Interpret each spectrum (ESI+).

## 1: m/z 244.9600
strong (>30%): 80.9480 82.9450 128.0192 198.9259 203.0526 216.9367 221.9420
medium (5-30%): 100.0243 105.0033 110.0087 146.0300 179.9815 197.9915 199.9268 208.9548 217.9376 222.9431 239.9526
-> Reads as inorganic or metal-containing ion. It comes off at 17 s.

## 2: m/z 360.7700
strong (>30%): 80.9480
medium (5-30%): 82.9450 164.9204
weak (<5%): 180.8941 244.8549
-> Reads as inorganic or metal-containing ion. It comes off at 17 s.

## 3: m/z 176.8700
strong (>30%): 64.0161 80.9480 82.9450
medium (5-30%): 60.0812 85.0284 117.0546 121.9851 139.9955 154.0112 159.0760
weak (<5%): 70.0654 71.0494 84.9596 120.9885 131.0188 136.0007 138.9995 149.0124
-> Reads as inorganic or metal-containing ion. This scan alone may not settle the call. It comes off at 18 s.

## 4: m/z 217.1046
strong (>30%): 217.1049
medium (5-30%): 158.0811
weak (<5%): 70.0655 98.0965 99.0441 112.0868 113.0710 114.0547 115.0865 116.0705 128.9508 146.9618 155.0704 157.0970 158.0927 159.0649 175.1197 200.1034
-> [M+Na]+ of C9H14N4O, probably Azimexon, CC(C)(N1CC1C#N)N1CC1C(N)=O. This scan alone may not settle the call. It comes off at 20 s.
Possible structures for C9H14N4O [M+Na]+ (probability): Azimexon, CC(C)(N1CC1C#N)N1CC1C(N)=O: 72%; something else: 28%
Assigned peaks: m/z 70.0655 C4H8N+; m/z 98.0965 C6H12N+; m/z 112.0868 C5H10N3+; m/z 113.0710 C5H9N2O+; m/z 115.0865 C5H11N2O+; m/z 158.0811 C8H11N2Na+•; m/z 159.0649 C6H8N4Na+ loss of C3H6O; m/z 200.1034 C9H13N4Na+•; m/z 217.1049 precursor

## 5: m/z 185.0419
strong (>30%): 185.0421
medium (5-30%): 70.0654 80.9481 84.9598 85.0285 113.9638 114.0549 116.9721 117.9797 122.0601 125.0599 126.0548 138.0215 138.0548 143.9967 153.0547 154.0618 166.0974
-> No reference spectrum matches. Formula: undetermined. Small ions: 85.0285 C4H5O2+. It comes off at 20 s.

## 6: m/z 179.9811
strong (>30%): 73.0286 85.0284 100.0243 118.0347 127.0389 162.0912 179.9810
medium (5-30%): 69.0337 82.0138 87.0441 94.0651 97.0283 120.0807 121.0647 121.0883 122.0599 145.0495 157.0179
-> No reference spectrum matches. Formula: undetermined. Precursor loses SO3 to 100.0243. It comes off at 21 s.

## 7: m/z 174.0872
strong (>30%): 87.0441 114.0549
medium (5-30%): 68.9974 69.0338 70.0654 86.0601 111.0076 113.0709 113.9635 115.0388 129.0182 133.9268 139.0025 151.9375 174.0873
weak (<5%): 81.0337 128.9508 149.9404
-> Ion C6H12N3O3+, likely [M+H]+ of C6H11N3O3; structure open. It comes off at 21 s.
Possible structures for C6H11N3O3 [M+H]+ (probability): 2-oxoarginine, N=C(N)NCCCC(=O)C(=O)O: 20%; 5-(hydrazinylmethylideneamino)-2-oxopentanoic acid, NN=CNCCCC(=O)C(=O)O: 6%; methyl (4E)-4-(carbamoylhydrazinylidene)butanoate, COC(=O)CCC=NNC(N)=O: 3%; something else: 71%
Assigned peaks: m/z 68.9974 C3HO2+; m/z 69.0338 C4H5O+; m/z 70.0654 C4H8N+; m/z 81.0337 C5H5O+ loss of CH7N3O2; m/z 86.0601 C4H8NO+ loss of C2H4N2O2; m/z 87.0441 C4H7O2+ loss of C2H5N3O; m/z 113.0709 C5H9N2O+ loss of CH3NO2; m/z 114.0549 C5H8NO2+ loss of CH4N2O; m/z 115.0388 C5H7O3+ loss of CH5N3; m/z 174.0873 precursor

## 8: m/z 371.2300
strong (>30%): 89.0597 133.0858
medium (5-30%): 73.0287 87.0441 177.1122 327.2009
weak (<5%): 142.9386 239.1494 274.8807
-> [M+H]+ of C16H34O9; probably Octaethylene glycol, OCCOCCOCCOCCOCCOCCOCCOCCO or a near isomer. It comes off at 22 s.
Possible structures for C16H34O9 [M+H]+ (probability): Octaethylene glycol, OCCOCCOCCOCCOCCOCCOCCOCCO: 46%; something else: 54%
Assigned peaks: m/z 73.0287 C3H5O2+; m/z 87.0441 C4H7O2+; m/z 89.0597 C4H9O2+; m/z 133.0858 C6H13O3+; m/z 177.1122 C8H17O4+; m/z 327.2009 C14H31O8+ loss of C2H4O

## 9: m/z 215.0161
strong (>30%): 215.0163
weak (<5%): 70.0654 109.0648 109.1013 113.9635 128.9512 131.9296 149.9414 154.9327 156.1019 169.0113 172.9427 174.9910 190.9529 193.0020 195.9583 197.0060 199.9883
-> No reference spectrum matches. Formula: undetermined. Precursor loses H2O to 197.0060, CH2O2 to 169.0113. It comes off at 22 s.

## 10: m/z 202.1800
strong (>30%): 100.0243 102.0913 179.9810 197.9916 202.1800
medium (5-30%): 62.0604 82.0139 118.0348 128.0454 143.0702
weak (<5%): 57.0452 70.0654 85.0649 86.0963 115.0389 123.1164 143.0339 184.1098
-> The ion is C11H24NO2+. Much of the strong signal is not assigned to this ion. It comes off at 22 s.

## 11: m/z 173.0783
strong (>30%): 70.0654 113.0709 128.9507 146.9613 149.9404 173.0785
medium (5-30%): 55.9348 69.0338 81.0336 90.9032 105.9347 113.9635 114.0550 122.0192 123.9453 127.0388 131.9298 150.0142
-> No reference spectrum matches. Formula: undetermined. Small ions: 114.0550 C5H8NO2+, 113.0709 C5H9N2O+, 70.0654 C4H8N+. Possible markers: 70.0654 (proline immonium). It comes off at 24 s.

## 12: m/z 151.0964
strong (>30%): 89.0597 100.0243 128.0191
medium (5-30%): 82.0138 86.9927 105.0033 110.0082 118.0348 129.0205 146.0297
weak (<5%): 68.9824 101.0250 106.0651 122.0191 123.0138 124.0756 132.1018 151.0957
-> Ion C6H15O4+, likely [M+H]+ of C6H14O4; structure open. Much of the strong signal is not assigned to this ion. It comes off at 24 s.

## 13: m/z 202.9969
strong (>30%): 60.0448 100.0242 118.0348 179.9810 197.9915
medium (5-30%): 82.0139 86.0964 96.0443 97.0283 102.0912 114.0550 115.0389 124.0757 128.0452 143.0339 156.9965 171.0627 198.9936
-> Probably not a sample metabolite as such: magnesium adduct ion, MgC4H7N2O4S+. It comes off at 24 s.

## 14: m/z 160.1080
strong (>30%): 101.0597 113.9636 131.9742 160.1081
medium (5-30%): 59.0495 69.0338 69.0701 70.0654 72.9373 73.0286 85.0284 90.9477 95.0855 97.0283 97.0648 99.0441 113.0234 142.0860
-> Ion C6H14N3O2+, likely [M+H]+ of C6H13N3O2; structure open. Much of the strong signal is not assigned to this ion. It comes off at 25 s.

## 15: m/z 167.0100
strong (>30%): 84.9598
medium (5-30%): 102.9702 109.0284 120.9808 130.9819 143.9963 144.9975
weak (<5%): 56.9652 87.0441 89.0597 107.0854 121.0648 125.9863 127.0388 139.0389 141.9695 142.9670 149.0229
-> Reads as inorganic or metal-containing ion. It comes off at 26 s.

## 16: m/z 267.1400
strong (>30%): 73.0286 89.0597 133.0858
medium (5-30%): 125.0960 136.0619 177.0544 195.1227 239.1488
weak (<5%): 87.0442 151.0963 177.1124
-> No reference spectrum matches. Formula: undetermined. Small ions: 89.0597 C4H9O2+, 73.0286 C3H5O2+. Possible markers: 89.0597 (polyethylene glycol unit). It comes off at 26 s.

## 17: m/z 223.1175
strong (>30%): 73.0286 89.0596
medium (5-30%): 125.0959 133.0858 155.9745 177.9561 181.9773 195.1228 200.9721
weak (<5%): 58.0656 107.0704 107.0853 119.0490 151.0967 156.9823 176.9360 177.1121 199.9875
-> Tentatively 2-[2-[2-(2-hydroxyethoxy)ethoxy]ethoxy]ethyl formate, O=COCCOCCOCCOCCO (C9H18O6, [M+H]+). It comes off at 27 s.
Possible structures for C9H18O6 [M+H]+ (probability): 2-[2-[2-(2-hydroxyethoxy)ethoxy]ethoxy]ethyl formate, O=COCCOCCOCCOCCO: 66%; something else: 34%
Assigned peaks: m/z 73.0286 C3H5O2+; m/z 89.0596 C4H9O2+; m/z 107.0853 C8H11+; m/z 125.0959 C8H13O+ loss of CH6O5; m/z 133.0858 C6H13O3+ loss of C3H6O3; m/z 195.1228 C8H19O5+ loss of CO

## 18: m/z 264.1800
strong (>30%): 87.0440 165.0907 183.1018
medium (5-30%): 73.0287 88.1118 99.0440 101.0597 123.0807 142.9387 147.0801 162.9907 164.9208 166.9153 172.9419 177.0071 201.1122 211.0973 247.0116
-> Tentative composition C12H26NO5+. It comes off at 27 s.
Assigned peaks: m/z 73.0287 C3H5O2+; m/z 87.0440 C4H7O2+; m/z 99.0440 C5H7O2+; m/z 101.0597 C5H9O2+; m/z 123.0807 C8H11O+; m/z 147.0801 C10H11O+; m/z 165.0907 C10H13O2+ loss of C2H13NO3; m/z 183.1018 C10H15O3+ loss of C2H11NO2; m/z 201.1122 C10H17O4+ loss of C2H9NO

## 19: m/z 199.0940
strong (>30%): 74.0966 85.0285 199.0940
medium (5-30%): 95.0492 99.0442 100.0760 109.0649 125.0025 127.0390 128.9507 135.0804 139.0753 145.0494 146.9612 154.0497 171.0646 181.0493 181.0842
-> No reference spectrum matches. Formula: undetermined. Precursor loses H2O to 181.0842. It comes off at 27 s.

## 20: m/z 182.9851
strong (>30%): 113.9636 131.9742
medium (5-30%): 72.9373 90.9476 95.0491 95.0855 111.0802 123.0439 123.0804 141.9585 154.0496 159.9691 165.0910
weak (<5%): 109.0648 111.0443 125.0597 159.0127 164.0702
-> Probably not a sample metabolite as such: iron adduct ion, FeC5H7N2O2+. This scan alone may not settle the call. It comes off at 27 s.

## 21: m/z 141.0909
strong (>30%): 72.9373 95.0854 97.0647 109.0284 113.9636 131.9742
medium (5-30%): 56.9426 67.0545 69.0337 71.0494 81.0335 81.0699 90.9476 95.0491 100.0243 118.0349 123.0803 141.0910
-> The ion is C8H13O2+. Much of the strong signal is not assigned to this ion. It comes off at 27 s.

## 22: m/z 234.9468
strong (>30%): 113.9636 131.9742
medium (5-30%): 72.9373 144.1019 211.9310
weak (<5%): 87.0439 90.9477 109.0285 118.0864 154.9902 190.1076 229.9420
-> Reads as inorganic or metal-containing ion. It comes off at 28 s.

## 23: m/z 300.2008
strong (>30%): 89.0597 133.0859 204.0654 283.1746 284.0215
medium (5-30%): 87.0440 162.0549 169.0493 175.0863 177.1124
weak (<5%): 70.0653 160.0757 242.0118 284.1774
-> [M+NH4]+ of C12H26O7; probably Hexaethylene glycol, OCCOCCOCCOCCOCCOCCO or a near isomer. Likely class: Organooxygen compounds. It comes off at 28 s.
Possible structures for C12H26O7 [M+NH4]+ (probability): Hexaethylene glycol, OCCOCCOCCOCCOCCOCCO: 44%; something else: 56%
Assigned peaks: m/z 87.0440 C4H7O2+; m/z 89.0597 C4H9O2+; m/z 133.0859 C6H13O3+; m/z 283.1746 C12H27O7+ loss of NH3

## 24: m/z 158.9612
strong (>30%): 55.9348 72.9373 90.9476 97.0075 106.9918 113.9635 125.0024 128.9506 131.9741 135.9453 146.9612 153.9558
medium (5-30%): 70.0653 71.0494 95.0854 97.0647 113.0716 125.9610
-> Probably not a sample metabolite as such: iron adduct ion, FeC3H5NO3+. It comes off at 29 s.

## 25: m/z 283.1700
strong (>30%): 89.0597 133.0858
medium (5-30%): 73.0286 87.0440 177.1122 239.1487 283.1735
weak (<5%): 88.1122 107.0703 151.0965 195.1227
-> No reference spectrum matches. Formula: undetermined. Small ions: 89.0597 C4H9O2+, 87.0440 C4H7O2+, 73.0286 C3H5O2+. Possible markers: 89.0597 (polyethylene glycol unit). It comes off at 30 s.

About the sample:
Source given for the study: environmental samples
Instrument: Q Exactive
Preparation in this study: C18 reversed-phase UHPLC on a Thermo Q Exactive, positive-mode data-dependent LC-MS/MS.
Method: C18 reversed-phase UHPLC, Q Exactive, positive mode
Project: EMP 500 Metabolomics
